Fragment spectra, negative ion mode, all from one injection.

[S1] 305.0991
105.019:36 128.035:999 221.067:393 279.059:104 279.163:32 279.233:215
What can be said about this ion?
Tentative formulas, best first: C11H17N2O8- (54% of fragment height); C12H21N2O3S2- (48% of fragment height). By mass alone: 128.035 C5H6NO3-.

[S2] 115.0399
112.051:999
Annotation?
Ion formula C5H7O3-; adduct and structure open. Some main peaks are unassigned, so the spectrum may be mixed.

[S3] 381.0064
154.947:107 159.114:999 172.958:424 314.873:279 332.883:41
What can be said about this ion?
Likely inorganic or metal-containing ion.

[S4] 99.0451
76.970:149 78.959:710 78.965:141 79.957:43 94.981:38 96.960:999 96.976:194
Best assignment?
Tentative composition C5H7O2-. Some main peaks are unassigned, so the spectrum may be mixed.

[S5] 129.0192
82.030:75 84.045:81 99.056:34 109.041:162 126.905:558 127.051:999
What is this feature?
Ion formula C5H5O4-; adduct and structure open. Some main peaks are unassigned, so the spectrum may be mixed.

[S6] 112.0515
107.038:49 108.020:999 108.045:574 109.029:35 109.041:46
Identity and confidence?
Ion C4H6N3O-, likely [M-H]- of C4H7N3O; structure open. Some main peaks are unassigned, so the spectrum may be mixed.

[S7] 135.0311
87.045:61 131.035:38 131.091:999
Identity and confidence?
Tentative composition C5H3N4O-. Some main peaks are unassigned, so the spectrum may be mixed.

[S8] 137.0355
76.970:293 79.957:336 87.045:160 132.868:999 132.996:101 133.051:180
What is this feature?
Tentative composition C6H5N2O2-. Some main peaks are unassigned, so the spectrum may be mixed.

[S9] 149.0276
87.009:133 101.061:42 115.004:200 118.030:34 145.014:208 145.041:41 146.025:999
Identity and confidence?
By mass alone: 87.009 C3H3O3-.

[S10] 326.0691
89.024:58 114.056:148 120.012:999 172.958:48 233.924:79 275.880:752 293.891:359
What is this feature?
By mass alone: 114.056 C5H8NO2-, 89.024 C3H5O3-.

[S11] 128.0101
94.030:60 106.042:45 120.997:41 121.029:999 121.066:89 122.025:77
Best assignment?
Ion formula C3H2N3O3-; adduct and structure open. Some main peaks are unassigned, so the spectrum may be mixed.

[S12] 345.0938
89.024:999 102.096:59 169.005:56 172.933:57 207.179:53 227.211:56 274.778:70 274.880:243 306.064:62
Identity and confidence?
Tentative formulas, best first: C13H17N2O9- (31% of fragment height). By mass alone: 89.024 C3H5O3-. Commonly read as 89.024 (lactate), though other structures fit.

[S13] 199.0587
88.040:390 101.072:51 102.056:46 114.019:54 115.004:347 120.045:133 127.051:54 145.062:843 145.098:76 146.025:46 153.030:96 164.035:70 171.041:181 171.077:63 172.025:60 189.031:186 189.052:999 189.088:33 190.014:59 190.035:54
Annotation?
By mass alone: 171.041 C6H7N2O4-, 153.030 C6H5N2O3-, 145.062 C5H9N2O3-, 127.051 C5H7N2O2-, 88.040 C3H6NO2-.

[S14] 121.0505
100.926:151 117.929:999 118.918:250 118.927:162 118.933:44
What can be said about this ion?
Ion formula C4H9O4-; adduct and structure open. Some main peaks are unassigned, so the spectrum may be mixed.

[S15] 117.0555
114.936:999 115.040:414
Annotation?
Ion C5H9O3-, likely [M-H]- of C5H10O3; structure open. Some main peaks are unassigned, so the spectrum may be mixed.
